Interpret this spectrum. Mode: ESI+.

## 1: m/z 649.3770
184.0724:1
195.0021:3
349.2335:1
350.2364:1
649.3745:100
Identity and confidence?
Best ion formula, uncertain: C30H58NaO13+. This ion alone may not settle the call. Elutes at 8.2 min.

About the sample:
Source given for the study: environmental samples
Mass spectrometer: LTQ Orbitrap Elite
Setting: surf zone
Material: seawater or river water
Method: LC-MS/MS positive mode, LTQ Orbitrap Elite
Latitude and longitude as deposited: 32.58 N, 117.13 W
Extract: PPL solid-phase extraction
Site: Imperial Beach
Data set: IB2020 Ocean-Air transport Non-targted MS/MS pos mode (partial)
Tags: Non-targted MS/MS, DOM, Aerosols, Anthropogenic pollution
